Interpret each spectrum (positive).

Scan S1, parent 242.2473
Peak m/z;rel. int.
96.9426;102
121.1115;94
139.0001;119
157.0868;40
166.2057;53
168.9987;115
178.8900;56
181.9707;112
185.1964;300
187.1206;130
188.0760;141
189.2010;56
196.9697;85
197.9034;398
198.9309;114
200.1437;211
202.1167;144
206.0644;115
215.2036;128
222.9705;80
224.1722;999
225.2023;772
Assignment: Ion formula probably C15H32NO+. This scan alone may not settle the call. Observed at 23 s.

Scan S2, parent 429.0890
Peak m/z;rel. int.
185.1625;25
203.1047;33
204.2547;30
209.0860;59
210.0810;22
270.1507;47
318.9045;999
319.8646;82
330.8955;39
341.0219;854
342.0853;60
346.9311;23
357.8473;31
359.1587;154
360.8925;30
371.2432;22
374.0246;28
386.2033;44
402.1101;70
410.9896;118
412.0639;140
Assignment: Reads as siloxane background ion. This scan alone may not settle the call. Confidence 0.90. Observed at 58 s.

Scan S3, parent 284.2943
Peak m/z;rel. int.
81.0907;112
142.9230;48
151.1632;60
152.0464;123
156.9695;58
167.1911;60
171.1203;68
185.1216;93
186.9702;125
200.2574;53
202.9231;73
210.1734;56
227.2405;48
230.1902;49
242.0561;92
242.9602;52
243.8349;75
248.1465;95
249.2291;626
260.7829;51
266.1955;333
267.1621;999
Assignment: Ion formula probably C18H38NO+. Observed at 18 s.

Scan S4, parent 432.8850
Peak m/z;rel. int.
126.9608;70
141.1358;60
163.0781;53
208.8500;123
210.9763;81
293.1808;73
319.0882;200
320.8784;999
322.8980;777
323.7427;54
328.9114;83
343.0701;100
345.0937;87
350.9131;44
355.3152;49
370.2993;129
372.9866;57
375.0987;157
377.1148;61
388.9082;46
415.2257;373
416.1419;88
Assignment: Reads as inorganic or metal-containing ion. This scan alone may not settle the call. Confidence 0.62. Observed at 52 s.

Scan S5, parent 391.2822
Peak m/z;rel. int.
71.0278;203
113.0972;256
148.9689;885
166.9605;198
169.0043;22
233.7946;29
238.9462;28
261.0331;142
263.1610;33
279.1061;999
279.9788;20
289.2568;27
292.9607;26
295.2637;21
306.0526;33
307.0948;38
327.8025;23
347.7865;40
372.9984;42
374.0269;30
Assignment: Ion formula probably C24H39O4+. This scan alone may not settle the call. Some main peaks are unassigned, so the spectrum may be mixed. Observed at 3 s.

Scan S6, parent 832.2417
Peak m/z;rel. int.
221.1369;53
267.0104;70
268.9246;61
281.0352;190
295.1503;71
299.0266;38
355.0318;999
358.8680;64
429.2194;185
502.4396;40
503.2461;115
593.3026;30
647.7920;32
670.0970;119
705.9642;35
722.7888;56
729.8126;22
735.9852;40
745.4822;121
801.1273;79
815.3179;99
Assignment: Reads as siloxane background ion. This scan alone may not settle the call. Confidence 0.83. Observed at 50 s.

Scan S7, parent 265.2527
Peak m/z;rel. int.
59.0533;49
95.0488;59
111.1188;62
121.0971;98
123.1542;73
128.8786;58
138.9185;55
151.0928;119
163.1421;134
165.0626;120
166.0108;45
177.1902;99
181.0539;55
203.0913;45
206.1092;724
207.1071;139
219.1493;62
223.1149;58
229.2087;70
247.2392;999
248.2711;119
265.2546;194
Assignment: The ion is C18H33O+. This scan alone may not settle the call. Some main peaks are unassigned, so the spectrum may be mixed. Observed at 52 s.

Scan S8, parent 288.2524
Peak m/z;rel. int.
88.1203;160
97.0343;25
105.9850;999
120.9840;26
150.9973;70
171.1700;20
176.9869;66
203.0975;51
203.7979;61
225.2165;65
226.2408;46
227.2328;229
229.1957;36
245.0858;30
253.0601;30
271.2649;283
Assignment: Ion formula probably C16H34NO3+. Some main peaks are unassigned, so the spectrum may be mixed. Observed at 55 s.

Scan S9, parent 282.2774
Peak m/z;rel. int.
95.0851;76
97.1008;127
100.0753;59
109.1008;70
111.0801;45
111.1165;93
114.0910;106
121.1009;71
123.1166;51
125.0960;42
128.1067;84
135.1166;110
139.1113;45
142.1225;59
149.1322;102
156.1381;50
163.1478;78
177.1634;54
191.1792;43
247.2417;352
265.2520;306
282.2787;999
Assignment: Tentatively the lipid FA 18:1 amide (C18H35NO, [M+H]+). Confidence 0.61. Observed at 1 s.
Fragment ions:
- 95.0851: C7H11+
- 97.1008: C7H13+
- 100.0753: C5H10NO+
- 109.1008: C8H13+
- 111.0801: C7H11O+
- 111.1165: C8H15+
- 114.0910: C6H12NO+
- 121.1009: C9H13+
- 123.1166: C9H15+
- 125.0960: C8H13O+
- 128.1067: C7H14NO+
- 135.1166: C10H15+
- 139.1113: C9H15O+
- 142.1225: C8H16NO+
- 149.1322: C11H17+
- 156.1381: C9H18NO+
- 247.2417: C18H31+
- 265.2520: C18H33O+
- 282.2787: C18H36NO+ precursor

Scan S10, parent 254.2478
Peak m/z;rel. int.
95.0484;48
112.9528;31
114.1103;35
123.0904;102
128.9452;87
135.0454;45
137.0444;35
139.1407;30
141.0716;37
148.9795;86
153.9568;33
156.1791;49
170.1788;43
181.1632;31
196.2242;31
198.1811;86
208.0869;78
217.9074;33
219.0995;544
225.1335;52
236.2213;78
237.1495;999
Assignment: The ion is C16H32NO+. This scan alone may not settle the call. Some main peaks are unassigned, so the spectrum may be mixed. Observed at 53 s.

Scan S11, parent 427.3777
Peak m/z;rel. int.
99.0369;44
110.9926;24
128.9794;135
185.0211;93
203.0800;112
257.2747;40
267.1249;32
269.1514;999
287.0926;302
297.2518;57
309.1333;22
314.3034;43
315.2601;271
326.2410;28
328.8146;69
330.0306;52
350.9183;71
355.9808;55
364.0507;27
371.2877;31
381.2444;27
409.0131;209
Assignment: Ion formula probably C26H51O4+. This scan alone may not settle the call. Some main peaks are unassigned, so the spectrum may be mixed. Observed at 52 s.

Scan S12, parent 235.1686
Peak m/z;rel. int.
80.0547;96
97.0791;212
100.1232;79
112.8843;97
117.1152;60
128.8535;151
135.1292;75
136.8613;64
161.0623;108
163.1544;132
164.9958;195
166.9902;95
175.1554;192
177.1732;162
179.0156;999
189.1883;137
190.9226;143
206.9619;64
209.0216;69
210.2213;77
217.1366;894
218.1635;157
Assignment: Ion formula probably C15H23O2+. Some main peaks are unassigned, so the spectrum may be mixed. Observed at 12 s.

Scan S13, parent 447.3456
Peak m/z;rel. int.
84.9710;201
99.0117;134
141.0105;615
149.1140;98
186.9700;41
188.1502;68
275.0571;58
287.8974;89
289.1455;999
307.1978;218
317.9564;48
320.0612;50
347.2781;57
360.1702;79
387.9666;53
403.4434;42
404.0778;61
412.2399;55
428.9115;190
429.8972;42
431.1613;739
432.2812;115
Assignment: Ion formula probably C28H47O4+. This scan alone may not settle the call. Some main peaks are unassigned, so the spectrum may be mixed. Observed at 14 s.

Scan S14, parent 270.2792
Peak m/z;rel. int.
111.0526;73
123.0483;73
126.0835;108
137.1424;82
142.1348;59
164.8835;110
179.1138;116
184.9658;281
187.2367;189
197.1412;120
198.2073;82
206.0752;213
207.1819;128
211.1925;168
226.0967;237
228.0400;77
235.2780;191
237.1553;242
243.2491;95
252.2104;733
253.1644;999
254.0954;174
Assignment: Ion formula probably C17H36NO+. This scan alone may not settle the call. Observed at 33 s.

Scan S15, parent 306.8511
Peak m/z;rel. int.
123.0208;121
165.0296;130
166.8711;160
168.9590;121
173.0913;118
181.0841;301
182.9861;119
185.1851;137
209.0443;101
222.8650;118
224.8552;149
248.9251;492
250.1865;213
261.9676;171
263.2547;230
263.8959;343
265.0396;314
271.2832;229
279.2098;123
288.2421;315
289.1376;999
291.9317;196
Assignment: Reads as inorganic or metal-containing ion. This scan alone may not settle the call. Confidence 0.78. Observed at 32 s.

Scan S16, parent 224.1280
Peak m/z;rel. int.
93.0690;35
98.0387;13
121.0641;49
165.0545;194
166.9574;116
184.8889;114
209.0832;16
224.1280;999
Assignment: Ion formula probably C12H18NO3+. The call may need more than this one scan. Confidence 0.73. Observed at 42 s.
Fragment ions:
- 93.0690: C7H9+
- 121.0641: C8H9O+
- 165.0545: C9H9O3+
- 224.1280: C12H18NO3+ precursor

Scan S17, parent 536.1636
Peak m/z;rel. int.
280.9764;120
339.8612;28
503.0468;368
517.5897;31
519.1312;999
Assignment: Reads as siloxane background ion. This scan alone may not settle the call. Confidence 0.93. Observed at 17 s.

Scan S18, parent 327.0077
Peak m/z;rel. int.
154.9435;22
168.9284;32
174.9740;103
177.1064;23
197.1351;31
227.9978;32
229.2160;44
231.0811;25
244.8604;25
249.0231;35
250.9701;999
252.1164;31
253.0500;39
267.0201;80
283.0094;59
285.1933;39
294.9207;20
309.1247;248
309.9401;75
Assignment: Ion formula probably C9H19Cl3O4P+. This scan alone may not settle the call. Some main peaks are unassigned, so the spectrum may be mixed. Observed at 40 s.

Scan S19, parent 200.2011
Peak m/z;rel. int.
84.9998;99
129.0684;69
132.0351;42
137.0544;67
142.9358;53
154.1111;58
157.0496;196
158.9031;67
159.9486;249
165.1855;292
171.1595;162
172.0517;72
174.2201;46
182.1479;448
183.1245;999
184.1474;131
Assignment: Ion formula probably C12H26NO+. This scan alone may not settle the call. Some main peaks are unassigned, so the spectrum may be mixed. Observed at 60 s.

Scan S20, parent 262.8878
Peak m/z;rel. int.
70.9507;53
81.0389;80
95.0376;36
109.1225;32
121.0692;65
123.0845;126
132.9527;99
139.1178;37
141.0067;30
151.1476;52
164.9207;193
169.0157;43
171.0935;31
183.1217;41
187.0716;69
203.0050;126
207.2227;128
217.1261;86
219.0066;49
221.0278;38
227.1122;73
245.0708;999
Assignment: Reads as inorganic or metal-containing ion. This scan alone may not settle the call. Confidence 0.78. Observed at 30 s.

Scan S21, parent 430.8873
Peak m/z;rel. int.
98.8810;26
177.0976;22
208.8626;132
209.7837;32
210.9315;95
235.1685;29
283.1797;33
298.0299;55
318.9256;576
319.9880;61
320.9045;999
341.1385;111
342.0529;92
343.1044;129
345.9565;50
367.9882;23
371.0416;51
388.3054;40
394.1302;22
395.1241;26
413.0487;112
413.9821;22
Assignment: Reads as inorganic or metal-containing ion. This scan alone may not settle the call. Confidence 0.78. Observed at 15 s.

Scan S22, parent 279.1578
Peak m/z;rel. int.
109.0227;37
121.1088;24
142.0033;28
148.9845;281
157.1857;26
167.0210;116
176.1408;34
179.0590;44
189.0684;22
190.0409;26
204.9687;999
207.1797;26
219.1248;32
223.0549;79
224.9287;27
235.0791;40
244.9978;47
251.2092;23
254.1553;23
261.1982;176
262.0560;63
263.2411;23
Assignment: The ion is C16H23O4+. This scan alone may not settle the call. Some main peaks are unassigned, so the spectrum may be mixed. Observed at 7 s.

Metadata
Species: Homo sapiens
Acquired on: LTQ Orbitrap Velos
Preparation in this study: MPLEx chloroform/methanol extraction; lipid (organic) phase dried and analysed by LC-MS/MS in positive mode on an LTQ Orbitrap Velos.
Time: 12 hours
Method: lipidomics, positive mode
Material: Calu-3 2B4 cells
Treatment: MERS-CoV delta16 mutant infection
Title: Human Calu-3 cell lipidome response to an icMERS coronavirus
